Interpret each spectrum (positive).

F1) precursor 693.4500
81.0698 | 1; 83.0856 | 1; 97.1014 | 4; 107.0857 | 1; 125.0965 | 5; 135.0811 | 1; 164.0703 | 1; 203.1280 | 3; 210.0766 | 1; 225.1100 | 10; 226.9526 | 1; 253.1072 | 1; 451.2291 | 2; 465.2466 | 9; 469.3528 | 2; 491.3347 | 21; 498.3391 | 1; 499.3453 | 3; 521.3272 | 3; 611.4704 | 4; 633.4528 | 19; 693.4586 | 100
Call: By mass alone: 125.0965 C8H13O+, 97.1014 C7H13+, 83.0856 C6H11+. Retention 12.4 min.

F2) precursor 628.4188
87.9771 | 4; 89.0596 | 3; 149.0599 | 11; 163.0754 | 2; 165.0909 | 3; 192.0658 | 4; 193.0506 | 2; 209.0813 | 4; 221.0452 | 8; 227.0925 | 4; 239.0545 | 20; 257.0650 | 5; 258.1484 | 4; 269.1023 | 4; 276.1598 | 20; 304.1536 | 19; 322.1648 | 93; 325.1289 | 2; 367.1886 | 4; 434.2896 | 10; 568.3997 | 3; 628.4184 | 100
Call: Tentative formulas, best first: C30H63NO10P+ 0.22. Retention 12.4 min.

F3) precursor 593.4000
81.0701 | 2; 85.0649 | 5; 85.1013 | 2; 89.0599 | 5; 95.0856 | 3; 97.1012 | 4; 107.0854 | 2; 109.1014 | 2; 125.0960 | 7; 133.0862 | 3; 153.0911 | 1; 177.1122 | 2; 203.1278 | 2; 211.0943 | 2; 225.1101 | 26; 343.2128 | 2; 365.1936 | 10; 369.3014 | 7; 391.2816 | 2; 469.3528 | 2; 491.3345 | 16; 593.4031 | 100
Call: By mass alone: 133.0862 C6H13O3+, 125.0960 C8H13O+, 109.1014 C8H13+, 107.0854 C8H11+, 97.1012 C7H13+, 95.0856 C7H11+, 89.0599 C4H9O2+, 85.1013 C6H13+, 85.0649 C5H9O+, 81.0701 C6H9+. Retention 12.5 min.

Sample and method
Sample origin: Pseudo-nitzschia delicatissima
Mass spectrometer: Q-Exactive
Study design: Untargeted metabolomics of dissolved organic matter from cultures of five Pseudo-nitzschia species and from coastal seawater samples. Cultures were sampled as filtered (DOM) or unfiltered material, alongside culture medium and procedure blanks.
Extract: unfiltered
Material: culture dissolved organic matter
Project: Pseudonitzschia Metabolomes
